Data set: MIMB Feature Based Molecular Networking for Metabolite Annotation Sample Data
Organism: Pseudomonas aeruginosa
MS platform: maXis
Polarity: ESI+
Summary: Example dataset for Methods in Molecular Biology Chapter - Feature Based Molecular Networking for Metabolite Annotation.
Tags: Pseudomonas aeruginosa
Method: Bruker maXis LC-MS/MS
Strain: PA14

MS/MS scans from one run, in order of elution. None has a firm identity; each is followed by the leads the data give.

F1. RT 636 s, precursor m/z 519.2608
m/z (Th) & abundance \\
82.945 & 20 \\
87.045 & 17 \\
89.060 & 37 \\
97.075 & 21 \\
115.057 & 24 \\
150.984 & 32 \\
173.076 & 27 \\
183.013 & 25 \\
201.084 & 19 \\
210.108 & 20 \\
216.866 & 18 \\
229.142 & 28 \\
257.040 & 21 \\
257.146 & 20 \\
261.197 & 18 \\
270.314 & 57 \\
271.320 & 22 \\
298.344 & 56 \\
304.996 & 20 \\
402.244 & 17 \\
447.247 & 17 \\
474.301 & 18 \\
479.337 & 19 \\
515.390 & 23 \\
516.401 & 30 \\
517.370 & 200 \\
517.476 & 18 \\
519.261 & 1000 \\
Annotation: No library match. No confident formula. By mass alone: 97.075 C5H9N2+, 89.060 C4H9O2+, 87.045 C4H7O2+. Possible markers: 89.060 (polyethylene glycol unit).

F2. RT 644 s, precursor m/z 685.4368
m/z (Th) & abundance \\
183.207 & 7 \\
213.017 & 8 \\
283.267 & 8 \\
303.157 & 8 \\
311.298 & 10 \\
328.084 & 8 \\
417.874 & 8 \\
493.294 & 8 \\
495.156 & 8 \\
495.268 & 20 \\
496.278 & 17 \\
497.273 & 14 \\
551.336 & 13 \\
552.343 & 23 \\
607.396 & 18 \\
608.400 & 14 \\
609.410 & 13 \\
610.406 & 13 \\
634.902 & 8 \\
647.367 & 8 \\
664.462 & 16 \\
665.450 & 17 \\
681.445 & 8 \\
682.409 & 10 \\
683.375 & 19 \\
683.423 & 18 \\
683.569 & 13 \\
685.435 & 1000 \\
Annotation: Ion formula probably C42H63NaO4P+. This ion alone may not settle the call.

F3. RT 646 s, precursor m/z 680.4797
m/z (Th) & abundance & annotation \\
177.113 & 31 &  \\
307.106 & 24 &  \\
383.144 & 26 &  \\
383.379 & 25 &  \\
439.201 & 259 & C26H32O4P+ \\
440.200 & 106 & C25H31NO4P+ \\
440.245 & 23 &  \\
452.737 & 20 &  \\
495.265 & 1000 & C30H40O4P+ \\
496.271 & 432 &  \\
497.272 & 65 &  \\
498.272 & 45 &  \\
551.328 & 927 & C34H48O4P+ \\
552.333 & 265 &  \\
553.337 & 93 &  \\
590.375 & 21 &  \\
607.391 & 833 & C38H56O4P+ \\
608.394 & 399 &  \\
609.394 & 54 &  \\
610.396 & 24 &  \\
663.451 & 492 & C42H64O4P+ \\
664.456 & 252 &  \\
665.458 & 92 &  \\
677.449 & 42 &  \\
677.483 & 37 &  \\
678.487 & 25 &  \\
Annotation: Likely Tris(2,4-di-tert-butylphenyl)phosphate, CC(C)(C)c1ccc(OP(=O)(Oc2ccc(C(C)(C)C)cc2C(C)(C)C)Oc2ccc(C(C)(C)C)cc2C(C)(C)C)c(C(C)(C)C)c1 (C42H63O4P, [M+NH4]+). (p = 0.80).
Structure candidates for C42H63O4P [M+NH4]+, most likely first: 0.80 Tris(2,4-di-tert-butylphenyl)phosphate, CC(C)(C)c1ccc(OP(=O)(Oc2ccc(C(C)(C)C)cc2C(C)(C)C)Oc2ccc(C(C)(C)C)cc2C(C)(C)C)c(C(C)(C)C)c1 | 0.20 other

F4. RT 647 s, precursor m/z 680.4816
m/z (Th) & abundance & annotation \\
383.142 & 24 &  \\
439.205 & 214 & C26H32O4P+ \\
440.210 & 100 &  \\
495.266 & 814 & C30H40O4P+ \\
496.269 & 292 &  \\
497.277 & 48 &  \\
551.329 & 1000 & C34H48O4P+ \\
552.331 & 280 &  \\
553.335 & 77 &  \\
607.392 & 784 & C38H56O4P+ \\
608.394 & 217 &  \\
609.402 & 47 &  \\
610.396 & 26 &  \\
663.456 & 512 & C42H64O4P+ \\
664.459 & 184 &  \\
665.463 & 67 &  \\
677.494 & 60 &  \\
Annotation: Likely Tris(2,4-di-tert-butylphenyl)phosphate, CC(C)(C)c1ccc(OP(=O)(Oc2ccc(C(C)(C)C)cc2C(C)(C)C)Oc2ccc(C(C)(C)C)cc2C(C)(C)C)c(C(C)(C)C)c1 (C42H63O4P, [M+NH4]+). Class: Organic phosphoric acids and derivatives. (p = 0.80).
Structure candidates for C42H63O4P [M+NH4]+, most likely first: 0.80 Tris(2,4-di-tert-butylphenyl)phosphate, CC(C)(C)c1ccc(OP(=O)(Oc2ccc(C(C)(C)C)cc2C(C)(C)C)Oc2ccc(C(C)(C)C)cc2C(C)(C)C)c(C(C)(C)C)c1 | 0.20 other

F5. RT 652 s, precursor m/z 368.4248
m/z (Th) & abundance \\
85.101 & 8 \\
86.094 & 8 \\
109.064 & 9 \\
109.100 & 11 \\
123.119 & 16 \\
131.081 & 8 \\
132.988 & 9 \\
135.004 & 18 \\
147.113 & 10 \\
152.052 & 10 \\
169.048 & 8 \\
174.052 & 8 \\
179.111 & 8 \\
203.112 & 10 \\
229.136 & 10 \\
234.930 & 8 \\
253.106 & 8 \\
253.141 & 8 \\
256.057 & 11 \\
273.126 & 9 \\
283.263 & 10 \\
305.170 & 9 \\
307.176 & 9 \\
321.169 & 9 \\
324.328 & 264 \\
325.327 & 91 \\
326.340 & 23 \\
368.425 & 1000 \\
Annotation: Ion formula probably C25H54N+.

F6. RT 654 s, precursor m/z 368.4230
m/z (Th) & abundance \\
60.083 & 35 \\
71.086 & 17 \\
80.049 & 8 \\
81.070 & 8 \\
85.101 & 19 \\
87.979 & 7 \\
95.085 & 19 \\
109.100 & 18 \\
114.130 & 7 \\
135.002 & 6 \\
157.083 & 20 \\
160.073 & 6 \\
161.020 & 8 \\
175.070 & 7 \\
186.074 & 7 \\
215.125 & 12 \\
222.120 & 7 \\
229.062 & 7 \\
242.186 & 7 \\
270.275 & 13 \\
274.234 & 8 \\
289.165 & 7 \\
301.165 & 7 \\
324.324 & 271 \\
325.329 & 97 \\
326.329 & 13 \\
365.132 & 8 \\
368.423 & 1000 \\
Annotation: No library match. No confident formula. By mass alone: 109.100 C8H13+, 95.085 C7H11+, 85.101 C6H13+, 71.086 C5H11+.

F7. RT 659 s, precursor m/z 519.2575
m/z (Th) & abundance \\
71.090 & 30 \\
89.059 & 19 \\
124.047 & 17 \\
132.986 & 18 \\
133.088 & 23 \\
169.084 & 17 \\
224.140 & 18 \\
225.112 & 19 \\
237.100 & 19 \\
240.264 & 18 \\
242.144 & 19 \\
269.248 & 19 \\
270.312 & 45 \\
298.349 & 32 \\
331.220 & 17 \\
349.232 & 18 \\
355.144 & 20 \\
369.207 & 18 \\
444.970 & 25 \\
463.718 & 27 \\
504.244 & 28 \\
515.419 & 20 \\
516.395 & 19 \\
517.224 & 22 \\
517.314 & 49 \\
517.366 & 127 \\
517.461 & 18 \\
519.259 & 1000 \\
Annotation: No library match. No confident formula. By mass alone: 89.059 C4H9O2+.

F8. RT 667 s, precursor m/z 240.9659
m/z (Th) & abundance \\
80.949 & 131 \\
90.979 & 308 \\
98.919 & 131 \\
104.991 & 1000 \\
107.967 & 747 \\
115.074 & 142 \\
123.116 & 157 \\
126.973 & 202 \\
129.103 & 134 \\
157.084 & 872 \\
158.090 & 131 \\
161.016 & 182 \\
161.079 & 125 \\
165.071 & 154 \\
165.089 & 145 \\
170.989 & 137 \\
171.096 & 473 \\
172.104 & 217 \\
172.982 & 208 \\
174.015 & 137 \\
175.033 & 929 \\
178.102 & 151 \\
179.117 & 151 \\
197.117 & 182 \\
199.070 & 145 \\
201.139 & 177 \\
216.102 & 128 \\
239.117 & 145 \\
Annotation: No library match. No confident formula.

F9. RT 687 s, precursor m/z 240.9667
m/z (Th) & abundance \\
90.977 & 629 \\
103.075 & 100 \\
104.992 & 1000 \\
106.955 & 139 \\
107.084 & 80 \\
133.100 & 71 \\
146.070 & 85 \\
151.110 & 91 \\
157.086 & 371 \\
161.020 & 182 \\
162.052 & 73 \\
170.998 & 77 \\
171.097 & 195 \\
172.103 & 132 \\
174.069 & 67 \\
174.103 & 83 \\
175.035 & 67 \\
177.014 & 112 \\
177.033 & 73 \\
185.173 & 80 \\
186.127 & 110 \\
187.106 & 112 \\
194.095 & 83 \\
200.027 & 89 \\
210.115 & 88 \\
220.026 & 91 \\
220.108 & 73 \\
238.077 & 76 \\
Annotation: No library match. No confident formula.

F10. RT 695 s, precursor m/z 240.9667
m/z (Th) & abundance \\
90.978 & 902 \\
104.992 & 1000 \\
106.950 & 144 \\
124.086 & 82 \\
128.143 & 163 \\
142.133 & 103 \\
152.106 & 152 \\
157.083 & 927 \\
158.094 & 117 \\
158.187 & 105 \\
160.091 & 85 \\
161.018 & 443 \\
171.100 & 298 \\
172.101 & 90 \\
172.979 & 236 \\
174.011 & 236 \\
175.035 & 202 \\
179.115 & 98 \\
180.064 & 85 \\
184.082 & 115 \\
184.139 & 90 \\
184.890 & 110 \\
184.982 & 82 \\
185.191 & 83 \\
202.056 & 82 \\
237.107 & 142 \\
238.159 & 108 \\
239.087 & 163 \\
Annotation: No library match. No confident formula.

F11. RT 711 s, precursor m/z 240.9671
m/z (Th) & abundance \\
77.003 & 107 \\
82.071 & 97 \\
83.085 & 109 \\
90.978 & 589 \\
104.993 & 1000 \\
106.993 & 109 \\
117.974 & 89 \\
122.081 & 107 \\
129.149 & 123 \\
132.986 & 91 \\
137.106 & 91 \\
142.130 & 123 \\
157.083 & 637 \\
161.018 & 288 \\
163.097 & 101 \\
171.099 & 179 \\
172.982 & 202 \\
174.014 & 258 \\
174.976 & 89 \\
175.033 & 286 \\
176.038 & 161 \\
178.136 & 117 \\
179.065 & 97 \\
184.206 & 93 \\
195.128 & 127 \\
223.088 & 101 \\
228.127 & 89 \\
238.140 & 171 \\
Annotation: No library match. No confident formula.

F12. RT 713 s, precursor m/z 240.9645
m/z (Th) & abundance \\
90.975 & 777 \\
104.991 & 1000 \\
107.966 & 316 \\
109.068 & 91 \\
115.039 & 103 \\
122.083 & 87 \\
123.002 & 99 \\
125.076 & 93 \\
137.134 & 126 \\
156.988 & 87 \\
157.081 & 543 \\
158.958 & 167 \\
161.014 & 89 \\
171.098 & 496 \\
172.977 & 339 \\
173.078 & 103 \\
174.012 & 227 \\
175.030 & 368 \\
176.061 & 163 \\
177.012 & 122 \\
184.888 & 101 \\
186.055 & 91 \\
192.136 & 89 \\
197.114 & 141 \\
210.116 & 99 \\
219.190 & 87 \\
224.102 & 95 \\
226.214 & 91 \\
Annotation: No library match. No confident formula.

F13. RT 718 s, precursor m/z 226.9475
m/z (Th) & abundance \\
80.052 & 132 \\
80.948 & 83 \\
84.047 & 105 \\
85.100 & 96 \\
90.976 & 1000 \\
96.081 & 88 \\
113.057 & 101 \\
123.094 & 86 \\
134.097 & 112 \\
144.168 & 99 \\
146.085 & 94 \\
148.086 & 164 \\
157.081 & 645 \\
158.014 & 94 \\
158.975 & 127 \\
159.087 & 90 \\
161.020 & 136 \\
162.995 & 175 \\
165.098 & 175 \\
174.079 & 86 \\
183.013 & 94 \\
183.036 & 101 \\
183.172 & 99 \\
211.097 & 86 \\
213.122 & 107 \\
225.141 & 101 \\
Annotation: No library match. No confident formula.

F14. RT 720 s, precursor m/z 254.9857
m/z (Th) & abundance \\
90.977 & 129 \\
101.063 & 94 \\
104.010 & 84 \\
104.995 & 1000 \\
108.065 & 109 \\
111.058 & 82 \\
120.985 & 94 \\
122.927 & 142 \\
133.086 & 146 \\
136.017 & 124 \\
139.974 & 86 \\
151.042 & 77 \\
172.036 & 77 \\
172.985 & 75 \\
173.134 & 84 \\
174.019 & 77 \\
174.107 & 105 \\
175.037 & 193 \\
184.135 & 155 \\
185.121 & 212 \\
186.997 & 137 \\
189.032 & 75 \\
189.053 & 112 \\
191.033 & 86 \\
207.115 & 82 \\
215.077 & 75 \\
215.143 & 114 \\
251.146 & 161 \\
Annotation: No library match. No confident formula.

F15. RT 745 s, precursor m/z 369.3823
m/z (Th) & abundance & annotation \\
71.086 & 23 &  \\
83.088 & 21 &  \\
85.105 & 22 &  \\
86.096 & 23 &  \\
90.976 & 33 &  \\
95.084 & 22 &  \\
104.993 & 22 &  \\
109.103 & 22 &  \\
111.117 & 22 &  \\
135.003 & 23 &  \\
184.890 & 24 &  \\
267.269 & 25 &  \\
283.263 & 30 &  \\
324.324 & 1000 & C21H42NO+ \\
325.327 & 202 &  \\
326.330 & 46 &  \\
369.385 & 112 & C23H49N2O+ (precursor) \\
Annotation: [M+H]+ of C23H48N2O; probably Stearamidopropyl dimethylamine, CCCCCCCCCCCCCCCCCC(=O)NCCCN(C)C or a near isomer. (p = 0.71).
Structure candidates for C23H48N2O [M+H]+, most likely first: 0.71 Stearamidopropyl dimethylamine, CCCCCCCCCCCCCCCCCC(=O)NCCCN(C)C | 0.29 other

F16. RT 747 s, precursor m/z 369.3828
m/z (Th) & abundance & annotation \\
80.948 & 25 &  \\
95.089 & 20 &  \\
324.325 & 1000 & C21H42NO+ \\
325.328 & 172 &  \\
326.334 & 25 &  \\
369.383 & 99 & C23H49N2O+ (precursor) \\
Annotation: [M+H]+ of C23H48N2O; probably Stearamidopropyl dimethylamine, CCCCCCCCCCCCCCCCCC(=O)NCCCN(C)C or a near isomer. Class: Fatty Acyls. A better scan would help confirm this. (p = 0.76).
Structure candidates for C23H48N2O [M+H]+, most likely first: 0.76 Stearamidopropyl dimethylamine, CCCCCCCCCCCCCCCCCC(=O)NCCCN(C)C | 0.24 other

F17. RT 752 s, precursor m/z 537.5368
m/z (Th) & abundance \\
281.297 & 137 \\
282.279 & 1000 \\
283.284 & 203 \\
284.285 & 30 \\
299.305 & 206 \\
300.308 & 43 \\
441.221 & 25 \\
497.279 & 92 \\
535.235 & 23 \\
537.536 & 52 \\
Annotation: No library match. Tentative formulas, best first: C34H69N2O2+, score 0.30.

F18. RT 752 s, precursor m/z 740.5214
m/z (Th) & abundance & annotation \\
120.966 & 487 &  \\
121.098 & 47 &  \\
124.023 & 47 &  \\
135.002 & 51 &  \\
135.118 & 43 &  \\
164.008 & 1000 & C2H8NNaO4P+ \\
195.003 & 71 & C3H9NaO6P+ \\
239.240 & 78 &  \\
339.288 & 44 &  \\
365.106 & 47 &  \\
365.281 & 76 &  \\
415.217 & 85 &  \\
416.229 & 43 &  \\
441.242 & 53 &  \\
549.491 & 47 &  \\
575.505 & 57 & C37H67O4+ \\
577.522 & 496 & C37H69O4+ \\
578.521 & 213 &  \\
599.502 & 369 & C37H68NaO4+ \\
600.508 & 193 &  \\
603.535 & 95 &  \\
605.562 & 55 &  \\
617.521 & 51 &  \\
695.459 & 41 & C37H69NaO8P+ \\
697.482 & 144 &  \\
698.478 & 87 &  \\
738.497 & 70 &  \\
740.522 & 399 & C39H76NNaO8P+ (precursor) \\
Annotation: C39H76NNaO8P+; most likely C39H76NO8P as [M+Na]+. No structure assigned. Class: Glycerophospholipids. (p = 0.87)

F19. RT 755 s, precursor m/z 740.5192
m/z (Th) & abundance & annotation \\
70.067 & 42 &  \\
104.068 & 47 &  \\
109.099 & 55 &  \\
111.118 & 47 &  \\
115.078 & 41 &  \\
120.966 & 368 &  \\
164.008 & 1000 & C2H8NNaO4P+ \\
177.163 & 47 &  \\
195.003 & 93 & C3H9NaO6P+ \\
239.238 & 50 & C16H31O+ \\
265.253 & 44 & C18H33O+ \\
393.305 & 117 & C27H39NO+• \\
415.227 & 66 & C21H36O6P+ \\
441.239 & 52 & C21H39NaO6P+ \\
459.244 & 42 &  \\
549.490 & 120 &  \\
577.520 & 425 & C37H69O4+ \\
578.518 & 147 &  \\
599.499 & 290 & C37H68NaO4+ \\
600.505 & 274 &  \\
601.498 & 47 &  \\
601.524 & 77 &  \\
603.540 & 155 &  \\
604.543 & 75 &  \\
605.549 & 60 & C37H74NaO4+ \\
697.476 & 350 & C37H71NaO8P+ \\
698.487 & 139 &  \\
740.520 & 335 & C39H76NNaO8P+ (precursor) \\
Annotation: C39H76NNaO8P+; most likely C39H76NO8P as [M+Na]+. No structure assigned. (p = 0.75)
